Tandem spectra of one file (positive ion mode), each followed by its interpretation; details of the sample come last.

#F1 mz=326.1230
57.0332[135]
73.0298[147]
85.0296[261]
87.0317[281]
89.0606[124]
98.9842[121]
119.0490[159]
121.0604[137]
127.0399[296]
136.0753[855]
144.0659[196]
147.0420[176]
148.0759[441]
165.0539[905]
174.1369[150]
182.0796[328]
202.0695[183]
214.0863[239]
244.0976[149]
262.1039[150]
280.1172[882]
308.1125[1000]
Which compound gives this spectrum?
[M+H-H2O]+ of C15H21NO8; a weak lead is N-Fructosyl tyrosine, O=C(O)C(Cc1ccc(O)cc1)NCC1(O)OC(CO)C(O)C1O or something close to it. Class: Carboxylic acids and derivatives. (p = 0.70). Eluted at 1899 s.
Structure candidates for C15H21NO8 [M+H-H2O]+, most likely first: N-Fructosyl tyrosine, O=C(O)C(Cc1ccc(O)cc1)NCC1(O)OC(CO)C(O)C1O 24%; N-(1-deoxy-fructopyranos-1-yl)-tyrosine betaine, O=C(O)C(Cc1ccc(O)cc1)NCC1(O)OCC(O)C(O)C1O 12%; O=C(O)C(Cc1ccc(O)cc1)NCC(=O)C(O)C(O)C(O)CO 8%; O=C(O)C(Cc1ccc(O)cc1)NC1(CO)OC(CO)C(O)C1O 7%; not listed 49%
Annotated peaks: 308.1125 C15H18NO6+ (H2O lost); 280.1172 C14H18NO5+ (CH2O2 lost); 244.0976 C14H14NO3+ (CH6O4 lost); 214.0863 C13H12NO2+; 165.0539 C9H9O3+; 148.0759 C9H10NO+; 144.0659 C6H10NO3+; 136.0753 C8H10NO+; 119.0490 C8H7O+; 89.0606 C4H9O2+; 57.0332 C3H5O+

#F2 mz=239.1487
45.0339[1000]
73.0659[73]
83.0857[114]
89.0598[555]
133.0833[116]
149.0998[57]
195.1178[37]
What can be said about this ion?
[M+H]+ of C10H22O6; probably pentaethylene glycol, OCCOCCOCCOCCOCCO or a near isomer. Class: Organooxygen compounds. (p = 0.79). Eluted at 1916 s.
Structure candidates for C10H22O6 [M+H]+, most likely first: pentaethylene glycol, OCCOCCOCCOCCOCCO 38%; not listed 62%
Annotated peaks: 89.0598 C4H9O2+; 83.0857 C6H11+; 45.0339 C2H5O+

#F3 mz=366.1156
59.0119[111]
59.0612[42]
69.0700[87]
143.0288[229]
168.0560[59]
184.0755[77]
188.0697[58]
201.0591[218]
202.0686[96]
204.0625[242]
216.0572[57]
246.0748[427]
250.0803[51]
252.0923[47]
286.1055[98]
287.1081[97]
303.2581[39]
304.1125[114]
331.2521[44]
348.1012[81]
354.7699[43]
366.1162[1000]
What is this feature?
Best ion formula, uncertain: C15H21NNaO8+. (p = 0.81). Eluted at 1905 s.
Annotated peaks: 366.1162 C15H21NNaO8+ precursor; 286.1055 C14H17NNaO4+ (CH4O4 lost); 250.0803 C11H15NaO5+•; 204.0625 C9H11NNaO3+; 202.0686 C6H13NNaO5+; 188.0697 C11H10NO2+; 184.0755 C12H10NO+; 168.0560 C12H8O+•; 69.0700 C5H9+; 59.0119 C2H3O2+

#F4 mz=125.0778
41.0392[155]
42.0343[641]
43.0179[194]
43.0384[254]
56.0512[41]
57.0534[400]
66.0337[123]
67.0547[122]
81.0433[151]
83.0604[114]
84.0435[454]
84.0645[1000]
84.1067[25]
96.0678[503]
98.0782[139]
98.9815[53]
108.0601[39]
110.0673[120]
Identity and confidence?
No confident match or formula. Eluted at 1896 s.

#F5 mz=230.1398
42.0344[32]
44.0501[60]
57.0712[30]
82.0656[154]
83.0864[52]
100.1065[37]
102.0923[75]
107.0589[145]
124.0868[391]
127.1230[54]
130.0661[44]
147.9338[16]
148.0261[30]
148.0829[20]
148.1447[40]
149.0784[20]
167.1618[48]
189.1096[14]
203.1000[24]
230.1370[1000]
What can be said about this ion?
Small ions: 148.1447 C6H18N3O+, 82.0656 C5H8N+, 44.0501 C2H6N+, 42.0344 C2H4N+. Eluted at 1906 s.

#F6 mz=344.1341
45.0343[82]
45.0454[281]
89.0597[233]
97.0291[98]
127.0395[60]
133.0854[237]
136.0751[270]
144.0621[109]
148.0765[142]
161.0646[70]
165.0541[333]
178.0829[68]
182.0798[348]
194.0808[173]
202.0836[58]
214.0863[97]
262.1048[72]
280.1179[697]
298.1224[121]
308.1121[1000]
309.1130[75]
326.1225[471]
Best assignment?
[M+H]+ of C15H21NO8; probably N-Fructosyl tyrosine, O=C(O)C(Cc1ccc(O)cc1)NCC1(O)OC(CO)C(O)C1O or a near isomer. (p = 0.71). Eluted at 1897 s.
Structure candidates for C15H21NO8 [M+H]+, most likely first: N-(1-deoxy-fructopyranos-1-yl)-tyrosine betaine, O=C(O)C(Cc1ccc(O)cc1)NCC1(O)OCC(O)C(O)C1O 15%; N-Fructosyl tyrosine, O=C(O)C(Cc1ccc(O)cc1)NCC1(O)OC(CO)C(O)C1O 11%; O=C(O)C(Cc1ccc(O)cc1)NCC(=O)C(O)C(O)C(O)CO 3%; not listed 71%
Annotated peaks: 326.1225 C15H20NO7+ (H2O lost); 308.1121 C15H18NO6+ (2 H2O lost); 280.1179 C14H18NO5+ (CH2O2 + H2O lost); 214.0863 C13H12NO2+; 194.0808 C10H12NO3+; 165.0541 C9H9O3+; 148.0765 C9H10NO+; 136.0751 C8H10NO+; 133.0854 C6H13O3+; 127.0395 C6H7O3+; 97.0291 C5H5O2+; 89.0597 C4H9O2+; 45.0343 C2H5O+

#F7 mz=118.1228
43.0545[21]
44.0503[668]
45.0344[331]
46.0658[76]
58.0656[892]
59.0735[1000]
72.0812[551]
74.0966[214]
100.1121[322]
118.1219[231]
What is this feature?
Likely N,N-Diethylethanolamine, CCN(CC)CCO (C6H15NO, [M+H]+). Class: Organonitrogen compounds. (p = 0.80). Eluted at 1894 s.
Structure candidates for C6H15NO [M+H]+, most likely first: N,N-Diethylethanolamine, CCN(CC)CCO 80%; not listed 20%
Annotated peaks: 118.1219 C6H16NO+ precursor; 100.1121 C6H14N+ (H2O lost); 74.0966 C4H12N+ (C2H4O lost); 72.0812 C4H10N+ (C2H6O lost); 58.0656 C3H8N+ (C3H8O lost); 46.0658 C2H8N+ (C4H8O lost); 45.0344 C2H5O+ (C4H11N lost); 44.0503 C2H6N+ (C4H10O lost)

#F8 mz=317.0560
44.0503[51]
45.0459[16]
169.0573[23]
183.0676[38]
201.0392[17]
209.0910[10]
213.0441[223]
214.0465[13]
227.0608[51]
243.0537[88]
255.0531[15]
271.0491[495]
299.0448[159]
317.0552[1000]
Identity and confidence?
Mass differences fit H2O to 299.0448, CH2O2 to 271.0491. Small ions: 44.0503 C2H6N+. Tentative formulas, best first: C10H13N4O6S+ (score 0.35, explains 88%). Eluted at 1903 s.

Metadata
Source: Homo sapiens
Mass spectrometer: 6545 Q-TOF LC/MS
Study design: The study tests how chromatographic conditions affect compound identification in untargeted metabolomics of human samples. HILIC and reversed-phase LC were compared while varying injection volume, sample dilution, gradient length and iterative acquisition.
Sample: dose: 10 uL injection
Data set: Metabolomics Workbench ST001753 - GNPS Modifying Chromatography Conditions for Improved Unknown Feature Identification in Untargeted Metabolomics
